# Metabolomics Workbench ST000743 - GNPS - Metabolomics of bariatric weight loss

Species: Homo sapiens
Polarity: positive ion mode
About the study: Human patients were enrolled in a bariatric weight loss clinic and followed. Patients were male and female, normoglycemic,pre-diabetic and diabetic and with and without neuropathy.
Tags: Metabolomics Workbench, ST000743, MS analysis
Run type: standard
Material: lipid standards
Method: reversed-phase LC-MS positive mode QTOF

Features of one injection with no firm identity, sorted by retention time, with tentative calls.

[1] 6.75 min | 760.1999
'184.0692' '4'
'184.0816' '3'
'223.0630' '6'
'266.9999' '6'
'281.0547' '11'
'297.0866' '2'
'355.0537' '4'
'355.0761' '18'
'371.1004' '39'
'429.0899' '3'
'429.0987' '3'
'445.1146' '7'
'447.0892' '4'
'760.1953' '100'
Likely siloxane background ion. Confidence 0.95.

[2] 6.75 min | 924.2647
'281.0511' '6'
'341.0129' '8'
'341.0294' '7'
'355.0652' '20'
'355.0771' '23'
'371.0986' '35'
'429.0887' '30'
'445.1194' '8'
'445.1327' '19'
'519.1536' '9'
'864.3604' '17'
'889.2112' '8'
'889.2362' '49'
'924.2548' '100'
Likely siloxane background ion. Confidence 0.95.

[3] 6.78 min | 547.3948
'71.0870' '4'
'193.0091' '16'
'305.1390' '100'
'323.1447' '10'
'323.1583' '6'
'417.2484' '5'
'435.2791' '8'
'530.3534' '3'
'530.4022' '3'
No formula scored well. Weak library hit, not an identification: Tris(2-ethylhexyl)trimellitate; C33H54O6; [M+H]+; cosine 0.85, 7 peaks.

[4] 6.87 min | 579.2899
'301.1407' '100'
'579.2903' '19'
Ion formula probably C32H44NaO8+. A better scan would help confirm this. Confidence 0.66.

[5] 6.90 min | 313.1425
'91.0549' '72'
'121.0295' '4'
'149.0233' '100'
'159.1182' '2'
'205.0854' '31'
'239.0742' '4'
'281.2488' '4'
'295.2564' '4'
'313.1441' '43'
[M+H]+ of C19H20O4; probably Benzyl butyl phthalate, CCCCOC(=O)c1ccccc1C(=O)OCc1ccccc1 or a near isomer. Confidence 0.81.
Peaks:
  91.0549 = C7H7+
  149.0233 = C8H5O3+
  205.0854 = C12H13O3+
  313.1441 = C19H21O4+ precursor
Chance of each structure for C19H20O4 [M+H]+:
  Benzyl butyl phthalate, CCCCOC(=O)c1ccccc1C(=O)OCc1ccccc1, p=0.45
  none of these, p=0.55

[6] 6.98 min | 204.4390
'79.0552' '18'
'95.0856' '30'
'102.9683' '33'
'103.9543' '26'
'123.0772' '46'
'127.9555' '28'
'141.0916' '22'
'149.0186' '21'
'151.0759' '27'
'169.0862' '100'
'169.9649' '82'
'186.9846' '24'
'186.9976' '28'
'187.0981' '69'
No formula scored well. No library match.

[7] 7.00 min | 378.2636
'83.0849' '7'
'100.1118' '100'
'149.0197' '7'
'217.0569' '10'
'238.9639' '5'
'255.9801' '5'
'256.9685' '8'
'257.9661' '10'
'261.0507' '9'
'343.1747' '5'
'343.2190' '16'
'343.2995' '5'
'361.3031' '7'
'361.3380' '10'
Low-mass fragments fit 100.1118 C6H14N+, 83.0849 C6H11+. No formula scored well. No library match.

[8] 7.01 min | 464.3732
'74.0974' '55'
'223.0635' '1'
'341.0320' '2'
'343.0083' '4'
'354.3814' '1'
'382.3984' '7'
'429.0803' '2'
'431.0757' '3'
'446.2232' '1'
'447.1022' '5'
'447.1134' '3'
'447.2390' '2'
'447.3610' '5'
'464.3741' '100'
Ion formula probably C28H50NO4+. Class: Steroids and steroid derivatives. Confidence 0.76.
Peaks:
  74.0974 = C4H12N+
  464.3741 = C28H50NO4+ precursor

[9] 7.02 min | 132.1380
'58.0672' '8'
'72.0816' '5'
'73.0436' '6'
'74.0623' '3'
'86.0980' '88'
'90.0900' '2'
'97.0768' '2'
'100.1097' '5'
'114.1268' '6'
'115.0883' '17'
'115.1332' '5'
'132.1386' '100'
Ion formula probably C7H18NO+. This spectrum alone may not be enough to confirm it. Much of the strong signal is not assigned to this ion.

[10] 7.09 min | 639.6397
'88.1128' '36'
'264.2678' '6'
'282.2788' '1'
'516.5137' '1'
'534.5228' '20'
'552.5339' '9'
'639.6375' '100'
Low-mass fragments fit 88.1128 C5H14N+. Ranked ion formulas (unconfirmed): C40H83N2O3+ 0.47. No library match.

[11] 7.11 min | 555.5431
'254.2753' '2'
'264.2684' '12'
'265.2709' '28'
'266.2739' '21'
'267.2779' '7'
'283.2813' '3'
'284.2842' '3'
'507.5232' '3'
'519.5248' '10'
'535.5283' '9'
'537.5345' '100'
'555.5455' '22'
Mass differences fit H2O to 537.5345, 2 H2O to 519.5248. Ranked ion formulas (unconfirmed): C34H71N2O3+ 0.87. Top candidate: [M+H]+ of C34H70N2O3. Assuming C34H71N2O3+: fragment formulas: 537.5345 C34H69N2O2+, 519.5248 C34H67N2O+, 264.2684 C18H34N+. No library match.

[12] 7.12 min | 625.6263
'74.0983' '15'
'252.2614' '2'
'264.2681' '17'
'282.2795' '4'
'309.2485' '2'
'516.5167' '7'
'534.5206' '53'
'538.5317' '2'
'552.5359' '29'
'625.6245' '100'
Ranked ion formulas (unconfirmed): C39H81N2O3+ 0.10. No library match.

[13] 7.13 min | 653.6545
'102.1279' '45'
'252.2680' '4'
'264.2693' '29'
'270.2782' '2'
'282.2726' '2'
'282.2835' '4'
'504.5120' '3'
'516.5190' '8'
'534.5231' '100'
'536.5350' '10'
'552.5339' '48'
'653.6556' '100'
Low-mass fragments fit 102.1279 C6H16N+. Ranked ion formulas (unconfirmed): C41H85N2O3+ 0.36. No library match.

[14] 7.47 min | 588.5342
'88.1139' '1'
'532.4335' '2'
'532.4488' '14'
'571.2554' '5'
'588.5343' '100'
The ion is C36H71NNaO3+. This ion alone may not settle the call.

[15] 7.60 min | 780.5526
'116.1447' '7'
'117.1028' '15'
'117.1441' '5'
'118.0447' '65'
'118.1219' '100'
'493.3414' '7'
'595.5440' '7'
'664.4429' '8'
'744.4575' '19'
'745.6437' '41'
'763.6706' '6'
A weak lead: PC 36:5, C44H79NO8P, [M]+.

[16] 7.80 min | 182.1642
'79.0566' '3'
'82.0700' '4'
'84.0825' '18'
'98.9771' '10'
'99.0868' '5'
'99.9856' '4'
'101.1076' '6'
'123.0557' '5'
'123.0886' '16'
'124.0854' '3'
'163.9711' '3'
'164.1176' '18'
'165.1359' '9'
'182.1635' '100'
Ion formula probably C10H20N3+. This spectrum alone may not be enough to confirm it.

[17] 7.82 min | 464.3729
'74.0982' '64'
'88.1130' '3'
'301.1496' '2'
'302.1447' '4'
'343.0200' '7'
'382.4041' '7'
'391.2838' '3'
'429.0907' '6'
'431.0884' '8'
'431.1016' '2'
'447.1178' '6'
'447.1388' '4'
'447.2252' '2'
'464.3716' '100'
Ion formula probably C28H50NO4+. A better scan would help confirm this.

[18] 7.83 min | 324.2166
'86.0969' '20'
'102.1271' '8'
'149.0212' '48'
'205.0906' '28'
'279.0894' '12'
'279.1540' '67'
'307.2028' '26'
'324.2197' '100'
Ion formula probably C18H30NO4+. This spectrum alone may not be enough to confirm it.

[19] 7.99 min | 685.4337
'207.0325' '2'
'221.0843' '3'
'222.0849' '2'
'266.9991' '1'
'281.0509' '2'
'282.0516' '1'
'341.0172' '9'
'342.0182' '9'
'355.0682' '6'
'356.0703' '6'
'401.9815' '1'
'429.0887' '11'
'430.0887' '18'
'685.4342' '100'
Likely siloxane background ion. Confidence 0.95.

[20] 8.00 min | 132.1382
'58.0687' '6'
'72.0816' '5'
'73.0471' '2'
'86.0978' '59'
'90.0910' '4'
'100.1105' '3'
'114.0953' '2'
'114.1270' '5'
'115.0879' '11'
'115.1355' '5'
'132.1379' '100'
Ion formula probably C7H18NO+. This spectrum alone may not be enough to confirm it.

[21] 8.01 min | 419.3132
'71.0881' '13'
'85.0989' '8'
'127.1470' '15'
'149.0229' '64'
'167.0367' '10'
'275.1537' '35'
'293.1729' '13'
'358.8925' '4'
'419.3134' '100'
Tentatively Diisononyl phthalate, CC(C)CCCCCCOC(=O)c1ccccc1C(=O)OCCCCCCC(C)C or a related isomer (C26H42O4, [M+H]+). A better scan would help confirm this. Confidence 0.69.
Peaks:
  127.1470 = C9H19+
  149.0229 = C8H5O3+
  293.1729 = C17H25O4+
  419.3134 = C26H43O4+ precursor
Chance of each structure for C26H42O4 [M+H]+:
  Diisononyl phthalate, CC(C)CCCCCCOC(=O)c1ccccc1C(=O)OCCCCCCC(C)C, p=0.69
  Bis(3,5,5-trimethylhexyl) phthalate, CC(CCOC(=O)c1ccccc1C(=O)OCCC(C)CC(C)(C)C)CC(C)(C)C, p=0.06
  none of these, p=0.25

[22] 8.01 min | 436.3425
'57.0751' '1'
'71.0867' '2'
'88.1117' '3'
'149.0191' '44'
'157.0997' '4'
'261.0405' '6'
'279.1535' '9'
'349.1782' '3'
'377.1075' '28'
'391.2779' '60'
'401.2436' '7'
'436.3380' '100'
The ion is C26H46NO4+. A better scan would help confirm this.

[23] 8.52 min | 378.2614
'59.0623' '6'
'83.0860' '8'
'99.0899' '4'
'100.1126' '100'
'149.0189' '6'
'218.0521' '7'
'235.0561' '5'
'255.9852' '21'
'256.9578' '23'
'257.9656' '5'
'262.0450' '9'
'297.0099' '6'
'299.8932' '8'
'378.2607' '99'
Low-mass fragments fit 100.1126 C6H14N+, 83.0860 C6H11+. No formula scored well. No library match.

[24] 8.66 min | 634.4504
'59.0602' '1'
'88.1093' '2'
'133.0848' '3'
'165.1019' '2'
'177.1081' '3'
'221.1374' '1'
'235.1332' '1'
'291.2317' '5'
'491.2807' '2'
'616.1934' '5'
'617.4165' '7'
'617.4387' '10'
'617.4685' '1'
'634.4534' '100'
Ion formula probably C33H64NO10+. This spectrum alone may not be enough to confirm it.

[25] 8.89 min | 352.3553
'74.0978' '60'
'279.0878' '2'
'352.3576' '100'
Ion formula probably C23H46NO+. A better scan would help confirm this.

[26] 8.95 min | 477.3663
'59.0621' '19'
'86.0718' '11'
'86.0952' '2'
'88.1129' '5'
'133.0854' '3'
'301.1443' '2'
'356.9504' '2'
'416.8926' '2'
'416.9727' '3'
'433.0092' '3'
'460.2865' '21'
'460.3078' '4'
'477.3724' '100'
Low-mass fragments fit 88.1129 C5H14N+, 86.0952 C5H12N+. No formula scored well. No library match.

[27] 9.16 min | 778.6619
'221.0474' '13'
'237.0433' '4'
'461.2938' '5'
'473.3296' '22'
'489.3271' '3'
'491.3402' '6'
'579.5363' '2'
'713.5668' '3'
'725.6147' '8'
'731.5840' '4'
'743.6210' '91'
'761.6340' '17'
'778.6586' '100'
Mass differences fit NH3 to 761.6340, H2O + NH3 to 743.6210. No formula scored well. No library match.

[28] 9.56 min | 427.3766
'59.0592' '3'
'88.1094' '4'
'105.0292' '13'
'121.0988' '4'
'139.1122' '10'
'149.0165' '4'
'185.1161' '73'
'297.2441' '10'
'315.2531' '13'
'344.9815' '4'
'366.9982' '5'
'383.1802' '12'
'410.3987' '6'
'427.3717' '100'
Low-mass fragments fit 139.1122 C9H15O+. Ranked ion formulas (unconfirmed): C26H51O4+ 0.46. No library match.

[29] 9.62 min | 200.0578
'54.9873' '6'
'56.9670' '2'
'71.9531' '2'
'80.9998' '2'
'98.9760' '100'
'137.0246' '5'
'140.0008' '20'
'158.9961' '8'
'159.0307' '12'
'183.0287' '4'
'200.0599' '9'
Likely calcium adduct ion: CaC7H14NO3+. Confidence 0.58.
